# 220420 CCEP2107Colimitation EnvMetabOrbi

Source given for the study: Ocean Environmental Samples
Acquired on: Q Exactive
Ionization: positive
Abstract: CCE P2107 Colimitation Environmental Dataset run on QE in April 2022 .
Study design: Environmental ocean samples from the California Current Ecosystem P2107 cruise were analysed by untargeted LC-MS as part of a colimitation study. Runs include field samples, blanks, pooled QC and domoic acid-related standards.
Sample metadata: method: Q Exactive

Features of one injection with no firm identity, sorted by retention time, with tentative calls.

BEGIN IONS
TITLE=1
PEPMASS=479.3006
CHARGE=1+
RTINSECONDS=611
81.0701 24 C6H9+
83.0494 35 C5H7O+
93.0700 20 C7H9+
95.0857 20 C7H11+
107.0856 21 C8H11+
109.0649 16 C7H9O+
109.1013 84 C8H13+
121.1013 18 C9H13+
123.1169 25 C9H15+
145.1013 38 C11H13+
151.1120 21 C10H15O+
159.1169 22 C12H15+
176.9925 49
193.1589 34 C13H21O+
195.0030 100
205.1225 21 C13H17O2+
285.2426 68 C17H33O3+
387.1916 20
END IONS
Composition C27H43O7+; not identified further. (p = 0.97)

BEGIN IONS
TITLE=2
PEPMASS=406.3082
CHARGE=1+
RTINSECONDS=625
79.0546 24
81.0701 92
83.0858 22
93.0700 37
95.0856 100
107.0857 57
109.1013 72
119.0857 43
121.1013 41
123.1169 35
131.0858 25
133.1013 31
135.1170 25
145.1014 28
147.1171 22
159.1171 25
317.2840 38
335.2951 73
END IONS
Formula candidates: C21H45NO4P+ (100% of fragment height). Assuming C21H45NO4P+: fragments: 159.1171 C12H15+, 147.1171 C11H15+, 145.1014 C11H13+, 135.1170 C10H15+, 133.1013 C10H13+, 131.0858 C10H11+, 123.1169 C9H15+, 121.1013 C9H13+, 119.0857 C9H11+, 109.1013 C8H13+, 107.0857 C8H11+, 95.0856 C7H11+, 93.0700 C7H9+, 83.0858 C6H11+, 81.0701 C6H9+, 79.0546 C6H7+. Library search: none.

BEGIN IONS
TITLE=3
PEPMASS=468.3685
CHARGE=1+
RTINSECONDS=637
81.0700 16 C6H9+
85.0648 13 C5H9O+
85.1013 38 C6H13+
89.0598 100
93.0699 17 C7H9+
95.0857 19 C7H11+
105.0700 15 C8H9+
107.0855 33 C8H11+
109.1013 33 C8H13+
117.0547 28 C5H9O3+
119.0854 17 C9H11+
121.1013 19 C9H13+
125.0962 13 C8H13O+
133.0863 28
133.1016 17 C10H13+
145.1012 13 C11H13+
229.2164 13 C14H29O2+
283.1745 13
END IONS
Likely formula C27H46O5 ([M+NH4]+, ion C27H50NO5+). (p = 0.84)

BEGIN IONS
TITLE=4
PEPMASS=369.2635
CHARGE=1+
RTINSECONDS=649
79.0544 37 C6H7+
81.0700 38 C6H9+
93.0699 44 C7H9+
95.0856 34 C7H11+
105.0701 29 C8H9+
107.0493 96 C7H7O+
107.0854 49 C8H11+
109.1014 47 C8H13+
121.1013 58 C9H13+
131.0855 41 C10H11+
133.1013 34 C10H13+
149.0963 100 C10H13O+
149.1327 68 C11H17+
159.1169 35 C12H15+
167.1433 43 C11H19O+
235.1693 37 C15H23O2+
236.1727 93
245.1747 64 C13H25O4+
END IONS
Likely formula C21H36O5 ([M+H]+, ion C21H37O5+). (p = 0.80)

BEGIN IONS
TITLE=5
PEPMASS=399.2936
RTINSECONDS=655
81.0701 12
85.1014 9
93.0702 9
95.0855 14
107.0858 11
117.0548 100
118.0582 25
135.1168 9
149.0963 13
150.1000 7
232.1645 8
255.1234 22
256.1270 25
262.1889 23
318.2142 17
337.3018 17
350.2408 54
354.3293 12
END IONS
Tentative composition C22H40NO5+. The selected precursor is its M+1 isotope peak.

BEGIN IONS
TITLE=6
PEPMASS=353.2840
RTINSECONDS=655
81.0702 58 C6H9+
83.0858 20 C6H11+
93.0700 21 C7H9+
95.0857 56 C7H11+
96.0889 15
105.0700 16 C8H9+
107.0858 22 C8H11+
109.1013 53 C8H13+
121.1013 25 C9H13+
123.1169 15 C9H15+
131.0856 15 C10H11+
133.1013 18 C10H13+
135.1170 19 C10H15+
145.1017 17 C11H13+
159.1171 16 C12H15+
318.2889 16
336.2983 100
353.2839 31 precursor
END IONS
Composition C25H37O+; not identified further. A better scan would help confirm this. (p = 0.96)

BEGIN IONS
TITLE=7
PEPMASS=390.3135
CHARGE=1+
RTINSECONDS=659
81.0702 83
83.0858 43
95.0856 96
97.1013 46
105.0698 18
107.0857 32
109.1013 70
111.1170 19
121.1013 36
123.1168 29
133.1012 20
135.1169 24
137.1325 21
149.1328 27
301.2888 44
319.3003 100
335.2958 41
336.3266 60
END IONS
By mass alone: 149.1328 C11H17+, 137.1325 C10H17+, 135.1169 C10H15+, 133.1012 C10H13+, 123.1168 C9H15+, 121.1013 C9H13+, 111.1170 C8H15+, 109.1013 C8H13+, 107.0857 C8H11+, 105.0698 C8H9+, 97.1013 C7H13+, 95.0856 C7H11+, 83.0858 C6H11+, 81.0702 C6H9+. No confident formula. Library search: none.

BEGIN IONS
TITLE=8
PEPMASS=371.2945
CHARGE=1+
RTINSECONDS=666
81.0702 27 C6H9+
83.0494 15 C5H7O+
91.0577 56
93.0698 17 C7H9+
95.0857 27 C7H11+
107.0855 30 C8H11+
109.1013 100 C8H13+
119.0858 26 C9H11+
121.1013 18 C9H13+
131.0858 15 C10H11+
133.1012 17 C10H13+
145.1011 21 C11H13+
147.1168 22 C11H15+
159.1169 18 C12H15+
161.1327 16 C12H17+
203.1433 32 C14H19O+
285.0102 47
355.0703 38
END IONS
Likely formula C25H38O2 ([M+H]+, ion C25H39O2+). (p = 0.72)

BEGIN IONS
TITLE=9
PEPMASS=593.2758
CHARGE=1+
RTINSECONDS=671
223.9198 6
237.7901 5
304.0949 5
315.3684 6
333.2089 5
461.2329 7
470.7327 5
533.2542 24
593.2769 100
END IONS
Losses from the precursor: C2H4O2 to 533.2542, C5H8O4 to 461.2329. No confident formula. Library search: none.
